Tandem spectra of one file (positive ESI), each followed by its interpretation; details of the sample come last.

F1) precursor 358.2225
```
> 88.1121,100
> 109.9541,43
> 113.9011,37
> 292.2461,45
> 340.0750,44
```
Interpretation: Best ion formula, uncertain: C18H32NO6+. This ion alone may not settle the call. Some main peaks are unassigned, so the spectrum may be mixed. The spectrum may be mixed. Retention time: 2.8 min. Energy setting: 30.

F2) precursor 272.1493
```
> 51.9480,29
> 62.0600,100
> 90.0444,26
> 111.0443,60 C6H7O2+ (C7H15NO3 lost)
> 121.0133,27 C3H5O5+ (C10H17N lost)
> 167.1064,68 C10H15O2+ (C3H7NO3 lost)
> 255.1229,27 C13H19O5+ (NH3 lost)
```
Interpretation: Ion formula C13H22NO5+; adduct and structure open. A better scan would help confirm this. The spectrum may be mixed. Retention time: 2.8 min. Energy setting: 30.

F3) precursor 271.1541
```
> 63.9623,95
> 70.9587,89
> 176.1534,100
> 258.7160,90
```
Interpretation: Best ion formula, uncertain: C14H23O5+. This ion alone may not settle the call. Some main peaks are unassigned, so the spectrum may be mixed. The spectrum may be mixed. Retention time: 2.8 min. Energy setting: 30.

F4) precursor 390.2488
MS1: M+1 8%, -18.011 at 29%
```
> 88.1120,90 C5H14N+
> 102.0914,100 C5H12NO+
> 123.1167,76 C9H15+
> 202.1076,92 C9H16NO4+ (C10H20O3 lost)
```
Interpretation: Best ion formula, uncertain: C19H36NO7+. A better scan would help confirm this. Retention time: 2.8 min. Energy setting: 30.

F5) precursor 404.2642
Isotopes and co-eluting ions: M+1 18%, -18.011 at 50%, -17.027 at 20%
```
> 88.1121,100 C5H14N+
> 95.0853,37 C7H11+
> 97.0650,45 C6H9O+
> 168.8373,33
```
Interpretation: Best ion formula, uncertain: C20H38NO7+. Retention time: 2.8 min. Energy setting: 30.

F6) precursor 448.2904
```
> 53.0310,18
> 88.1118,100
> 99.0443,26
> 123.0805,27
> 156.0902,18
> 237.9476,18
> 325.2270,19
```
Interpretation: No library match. Ranked ion formulas (unconfirmed): C22H42NO8+ (54% of fragment height). Assuming C22H42NO8+: main product ions: 123.0805 C8H11O+, 99.0443 C5H7O2+. The spectrum may be mixed. Retention time: 2.8 min. Energy setting: 30.

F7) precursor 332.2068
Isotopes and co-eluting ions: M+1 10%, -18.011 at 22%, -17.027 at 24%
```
> 83.0968,43
> 83.1088,40
> 88.1118,100 C5H14N+
> 99.0436,44 C5H7O2+
> 169.0859,90 C9H13O3+ (C7H17NO3 lost)
> 184.8604,43
```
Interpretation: Best ion formula, uncertain: C16H30NO6+. A better scan would help confirm this. Retention time: 2.8 min. Energy setting: 30.

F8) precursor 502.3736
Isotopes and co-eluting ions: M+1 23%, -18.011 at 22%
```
> 56.9833,35
> 59.0603,38
> 71.0854,47 C5H11+
> 88.1119,100
> 89.0596,81
> 99.0448,33 C5H7O2+
> 123.0807,39 C8H11O+
> 133.0856,52
> 165.0909,38 C10H13O2+
> 291.2316,45
> 446.3379,34
```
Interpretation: Best ion formula, uncertain: C27H52NO7+. Retention time: 2.8 min. Energy setting: 30.

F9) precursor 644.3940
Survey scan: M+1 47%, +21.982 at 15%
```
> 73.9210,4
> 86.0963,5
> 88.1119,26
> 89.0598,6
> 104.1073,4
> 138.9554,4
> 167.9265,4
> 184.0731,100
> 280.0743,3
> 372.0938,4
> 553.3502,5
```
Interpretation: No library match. Ranked ion formulas (unconfirmed): C40H54NO6+ (70% of fragment height). Top candidate: [M+H]+ of C40H53NO6. Assuming C40H54NO6+: assigned ions: 553.3502 C34H49O6+, 88.1119 C5H14N+, 86.0963 C5H12N+. Retention time: 2.8 min. Energy setting: 30.

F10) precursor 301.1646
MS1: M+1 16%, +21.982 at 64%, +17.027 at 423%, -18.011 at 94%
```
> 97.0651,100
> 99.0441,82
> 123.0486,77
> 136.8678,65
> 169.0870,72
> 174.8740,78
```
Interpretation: Best ion formula, uncertain: C15H25O6+. This ion alone may not settle the call. Retention time: 2.8 min. Energy setting: 30.

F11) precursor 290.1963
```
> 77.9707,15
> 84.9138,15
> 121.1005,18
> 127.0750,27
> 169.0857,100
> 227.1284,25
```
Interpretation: Ion C14H28NO5+, likely [M+NH4]+ of C14H24O5; structure open. Some main peaks are unassigned, so the spectrum may be mixed. The spectrum may be mixed. Retention time: 2.8 min. Energy setting: 30.

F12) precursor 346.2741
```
> 62.0600,100 C2H8NO+
> 81.0696,17 C6H9+
> 97.0648,17 C6H9O+
> 101.0592,16 C5H9O2+
> 113.0603,18 C6H9O2+
> 131.0858,15 C10H11+
> 147.1172,19 C11H15+ (C11H21NO2 lost)
> 173.1329,19 C13H17+ (C9H19NO2 lost)
> 248.9977,12
```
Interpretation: Tentatively the lipid NAE 20:5 (C22H35NO2, [M+H]+). The spectrum may be mixed. Retention time: 2.8 min. Energy setting: 30.

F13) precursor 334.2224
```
> 97.0645,100 C6H9O+
> 99.0439,29 C5H7O2+
> 101.0599,64 C5H9O2+
> 111.0803,26 C7H11O+
> 113.0596,68 C6H9O2+
> 115.0755,33 C6H11O2+
> 123.0803,35 C8H11O+
> 131.0701,30 C6H11O3+
> 225.8485,19
```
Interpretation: Ion C16H32NO6+, likely [M+NH4]+ of C16H28O6; structure open. The spectrum may be mixed. Retention time: 2.8 min. Energy setting: 30.

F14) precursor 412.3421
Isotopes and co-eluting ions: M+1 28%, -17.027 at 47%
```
> 85.0283,77 C4H5O2+
> 88.1119,32 C5H14N+
> 113.0958,26 C7H13O+
> 193.9367,19
> 216.0927,17
> 412.3404,100 C24H46NO4+ (precursor)
```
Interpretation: Ion formula C24H46NO4+; adduct and structure open. A better scan would help confirm this. Retention time: 2.8 min. Energy setting: 30.

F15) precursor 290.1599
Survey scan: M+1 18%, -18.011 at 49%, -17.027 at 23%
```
> 127.0752,25 C7H11O2+ (C6H13NO4 lost)
> 167.1076,26
> 169.0858,100 C9H13O3+ (C4H11NO3 lost)
> 210.7569,19
> 227.1286,30
```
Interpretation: Ion formula C13H24NO6+; adduct and structure open. A better scan would help confirm this. Retention time: 2.8 min. Energy setting: 30.

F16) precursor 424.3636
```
> 71.0851,44 C5H11+
> 85.1014,80 C6H13+
> 89.0596,83
> 95.0852,59 C7H11+
> 133.0858,100
> 239.1488,86 C10H23O6+ (C12H27N lost)
> 347.2976,44
```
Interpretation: Likely Laureth-5, CCCCCCCCCCCCOCCOCCOCCOCCOCCO or a close isomer (C22H46O6, [M+NH4]+). Class: Organooxygen compounds. The spectrum may be mixed. Retention time: 2.8 min. Energy setting: 30.
Ranked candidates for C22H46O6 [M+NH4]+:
- Laureth-5, CCCCCCCCCCCCOCCOCCOCCOCCOCCO: 29%
- CCCCCCCCCCC(C)OCCOCCOCCOCCOCCO: 17%
- something else: 54%

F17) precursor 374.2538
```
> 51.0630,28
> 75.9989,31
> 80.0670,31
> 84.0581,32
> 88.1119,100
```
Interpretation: Best ion formula, uncertain: C19H36NO6+. A better scan would help confirm this. The spectrum may be mixed. Retention time: 2.8 min. Energy setting: 30.

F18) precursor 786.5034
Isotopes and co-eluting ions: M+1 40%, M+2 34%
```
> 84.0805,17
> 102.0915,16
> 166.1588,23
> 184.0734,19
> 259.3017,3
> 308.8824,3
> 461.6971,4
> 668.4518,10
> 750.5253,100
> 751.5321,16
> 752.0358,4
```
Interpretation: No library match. Formula: undetermined. Neutral losses: HCl to 750.5253. Low-mass fragments fit 166.1588 C11H20N+, 102.0915 C5H12NO+, 84.0805 C5H10N+. Possible markers: 84.0805 (lysine or pipecolate immonium). Retention time: 2.8 min. Energy setting: 30.

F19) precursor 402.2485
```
> 84.0029,45
> 88.1120,100 C5H14N+
> 102.1275,82 C6H16N+
> 109.1013,45 C8H13+
> 196.8044,51
```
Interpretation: Best ion formula, uncertain: C20H36NO7+. This ion alone may not settle the call. The spectrum may be mixed. Retention time: 2.8 min. Energy setting: 30.

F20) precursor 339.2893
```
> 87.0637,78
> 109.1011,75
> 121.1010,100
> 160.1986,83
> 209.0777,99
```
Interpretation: Best ion formula, uncertain: C21H39O3+. Some main peaks are unassigned, so the spectrum may be mixed. The spectrum may be mixed. Retention time: 2.8 min. Energy setting: 30.

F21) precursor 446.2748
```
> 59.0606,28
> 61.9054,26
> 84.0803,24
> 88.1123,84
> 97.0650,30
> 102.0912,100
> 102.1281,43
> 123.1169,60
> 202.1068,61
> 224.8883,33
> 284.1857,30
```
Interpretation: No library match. Ranked ion formulas (unconfirmed): C22H40NO8+ (69% of fragment height). Assuming C22H40NO8+: assigned ions: 284.1857 C15H26NO4+, 202.1068 C9H16NO4+, 123.1169 C9H15+, 97.0650 C6H9O+. The spectrum may be mixed. Retention time: 2.8 min. Energy setting: 30.

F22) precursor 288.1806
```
> 60.0444,36 C2H6NO+
> 88.0756,35 C4H10NO+
> 106.0860,100 C4H12NO2+ (C10H14O3 lost)
> 113.0598,23 C6H9O2+ (C8H17NO3 lost)
> 147.1189,16
> 227.1992,15
> 270.2782,79
```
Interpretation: Best ion formula, uncertain: C14H26NO5+. The spectrum may be mixed. Retention time: 2.8 min. Energy setting: 30.

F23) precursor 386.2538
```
> 59.0604,36
> 68.0848,35
> 88.1120,100 C5H14N+
> 97.0642,52 C6H9O+
> 103.9417,32
> 148.1890,34
```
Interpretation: Best ion formula, uncertain: C20H36NO6+. A better scan would help confirm this. The spectrum may be mixed. Retention time: 2.8 min. Energy setting: 30.

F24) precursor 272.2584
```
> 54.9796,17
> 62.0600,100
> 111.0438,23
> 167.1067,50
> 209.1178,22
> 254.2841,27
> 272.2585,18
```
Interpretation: Likely Myristoyl Ethanolamide, CCCCCCCCCCCCCC(=O)NCCO or a close isomer (C16H33NO2, [M+H]+). The spectrum may be mixed. Retention time: 2.8 min. Energy setting: 30.

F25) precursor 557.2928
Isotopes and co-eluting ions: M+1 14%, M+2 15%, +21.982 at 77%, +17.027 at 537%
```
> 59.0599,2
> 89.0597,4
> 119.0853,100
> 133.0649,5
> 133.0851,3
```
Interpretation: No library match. Formula: undetermined. Low-mass fragments fit 119.0853 C9H11+. Retention time: 2.8 min. Energy setting: 30.

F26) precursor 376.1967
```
> 88.1121,100
> 97.0646,77 C6H9O+
> 113.0598,69 C6H9O2+
> 115.0752,69 C6H11O2+
> 123.1172,69 C9H15+
> 217.1796,49 C12H25O3+ (C5H5NO5 lost)
> 296.7268,46
```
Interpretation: Best ion formula, uncertain: C17H30NO8+. A better scan would help confirm this. The spectrum may be mixed. Retention time: 2.8 min. Energy setting: 30.

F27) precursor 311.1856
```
> 83.0856,46 C6H11+
> 95.0857,52 C7H11+
> 109.1011,100 C8H13+
> 111.0799,44 C7H11O+
> 111.1161,58 C8H15+
> 132.9301,49
> 137.1329,66 C10H17+ (C7H10O5 lost)
> 151.1480,66 C11H19+ (C6H8O5 lost)
> 187.8406,44
```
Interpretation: Best ion formula, uncertain: C17H27O5+. A better scan would help confirm this. The spectrum may be mixed. Retention time: 2.8 min. Energy setting: 30.

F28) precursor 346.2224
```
> 62.0600,100 C2H8NO+
> 87.0243,60
> 97.0642,92 C6H9O+
> 113.0596,85 C6H9O2+
```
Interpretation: Best ion formula, uncertain: C17H32NO6+. The spectrum may be mixed. Retention time: 2.8 min. Energy setting: 30.

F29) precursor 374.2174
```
> 74.0968,47 C4H12N+
> 88.1123,100 C5H14N+
> 114.8924,42
> 123.0805,51 C8H11O+
> 169.0858,46 C9H13O3+
> 226.1067,43 C11H16NO4+ (C7H16O3 lost)
```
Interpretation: Best ion formula, uncertain: C18H32NO7+. A better scan would help confirm this. The spectrum may be mixed. Retention time: 2.8 min. Energy setting: 30.

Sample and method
Organism: Caenorhabditis elegans
Instrument: Thermo Orbitrap ID-X Tribrid
Method: positive mode lipidomics, C18
Time: day 1 adult
Genotype: wild type
Material: whole worms (day 1 adults)
Medium: NGM plates with OP50, 51 mM NaCl
Sample: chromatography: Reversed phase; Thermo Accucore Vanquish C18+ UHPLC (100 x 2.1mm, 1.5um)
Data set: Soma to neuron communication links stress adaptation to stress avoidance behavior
